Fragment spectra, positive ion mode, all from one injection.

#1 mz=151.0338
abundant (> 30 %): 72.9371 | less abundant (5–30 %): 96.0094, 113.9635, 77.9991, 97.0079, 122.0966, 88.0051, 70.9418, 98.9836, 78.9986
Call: No confident match or formula. tR 2.5 min.

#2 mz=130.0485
abundant (> 30 %): 59.0727, 58.0647 [C3H8N+ (C2O3 lost)], 84.0444 [C4H6NO+ (CH2O2 lost)] | less abundant (5–30 %): 56.0487 [C3H6N+ (C2H2O3 lost)] | low abundance (≤ 5 %): 87.0032, 86.0335, 57.0686, 60.0754
Call: Ion formula C5H8NO3+; adduct and structure open. tR 2.8 min.

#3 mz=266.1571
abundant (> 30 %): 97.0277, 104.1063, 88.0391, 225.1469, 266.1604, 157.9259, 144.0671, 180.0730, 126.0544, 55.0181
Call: Ion formula probably C11H24NO6+. tR 2.7 min.

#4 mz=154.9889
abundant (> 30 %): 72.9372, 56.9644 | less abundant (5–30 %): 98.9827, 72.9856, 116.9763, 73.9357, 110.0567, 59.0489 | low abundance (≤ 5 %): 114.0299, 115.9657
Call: Reads as inorganic or metal-containing ion. tR 1.9 min.

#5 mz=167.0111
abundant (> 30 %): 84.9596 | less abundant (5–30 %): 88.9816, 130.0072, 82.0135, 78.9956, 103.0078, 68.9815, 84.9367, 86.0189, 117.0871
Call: Reads as inorganic or metal-containing ion. tR 2.5 min.

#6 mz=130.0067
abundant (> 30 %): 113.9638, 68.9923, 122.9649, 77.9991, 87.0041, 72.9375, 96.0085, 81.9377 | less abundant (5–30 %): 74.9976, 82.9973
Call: Likely iron adduct ion: FeC4H10O+. tR 2.3 min.

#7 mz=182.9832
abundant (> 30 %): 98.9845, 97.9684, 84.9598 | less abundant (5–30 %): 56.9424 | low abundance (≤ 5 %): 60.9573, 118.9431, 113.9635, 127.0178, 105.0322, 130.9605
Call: Reads as inorganic or metal-containing ion. tR 2.1 min.

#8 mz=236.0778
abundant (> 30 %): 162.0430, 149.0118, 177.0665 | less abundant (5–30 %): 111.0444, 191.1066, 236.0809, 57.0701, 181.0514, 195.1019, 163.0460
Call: Tentative formulas, best first: C8H15ClN3O3+ (62% of fragment height). By mass alone: 57.0701 C4H9+. tR 2.6 min.

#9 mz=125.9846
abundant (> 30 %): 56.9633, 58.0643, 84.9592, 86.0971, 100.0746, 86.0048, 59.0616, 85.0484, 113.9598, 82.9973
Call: Unassigned. tR 2.5 min.

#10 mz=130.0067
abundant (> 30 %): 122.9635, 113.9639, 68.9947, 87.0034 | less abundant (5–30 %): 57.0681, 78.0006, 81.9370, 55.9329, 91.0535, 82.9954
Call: Likely iron adduct ion: FeC4H10O+. tR 1.9 min.

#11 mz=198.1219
abundant (> 30 %): 95.0601 [C5H7N2+ (C4H9NO2 lost)] | less abundant (5–30 %): 116.9763, 60.0806 [C3H10N+ (C6H6N2O2 lost)], 106.9922, 72.9867, 68.0510, 96.0625, 154.1341 [C8H16N3+ (CO2 lost)] | low abundance (≤ 5 %): 78.9974, 111.0559
Call: Likely formula C9H15N3O2 ([M+H]+, ion C9H16N3O2+). This scan alone may not settle the call. tR 2.6 min.

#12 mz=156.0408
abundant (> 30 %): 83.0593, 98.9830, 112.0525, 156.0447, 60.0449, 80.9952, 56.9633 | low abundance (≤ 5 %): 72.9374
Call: Losses from the precursor: CO2 to 112.0525. By mass alone: 60.0449 C2H6NO+. tR 2.6 min.

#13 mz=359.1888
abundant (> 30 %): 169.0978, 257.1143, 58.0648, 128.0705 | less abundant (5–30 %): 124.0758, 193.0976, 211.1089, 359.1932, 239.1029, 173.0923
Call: Tentative formulas, best first: C15H27N4O6+ (85% of fragment height). Top candidate: [M+H]+ of C15H26N4O6. Under C15H27N4O6+: main product ions: 257.1143 C11H17N2O5+, 239.1029 C11H15N2O4+, 211.1089 C10H15N2O3+, 193.0976 C10H13N2O2+, 173.0923 C7H13N2O3+, 169.0978 C8H13N2O2+, 128.0705 C6H10NO2+, 124.0758 C7H10NO+, 58.0648 C3H8N+. tR 2.7 min.

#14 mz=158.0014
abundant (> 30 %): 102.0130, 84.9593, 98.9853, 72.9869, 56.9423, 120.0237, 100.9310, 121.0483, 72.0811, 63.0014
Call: Unassigned. tR 2.1 min.

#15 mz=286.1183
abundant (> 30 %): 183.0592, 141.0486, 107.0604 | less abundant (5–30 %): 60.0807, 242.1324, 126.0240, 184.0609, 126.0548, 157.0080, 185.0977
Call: By mass alone: 107.0604 C6H7N2+, 60.0807 C3H10N+. tR 3.0 min.

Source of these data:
Sample origin: Streptomyces sp.
Sample: material: mycelium; strain: CBMAI 2043; medium: GYM
Data set: Endophytic Streptomyces sp. CBMAI 2043
Keywords: Streptomyces, endophytic, Citrus
Accession: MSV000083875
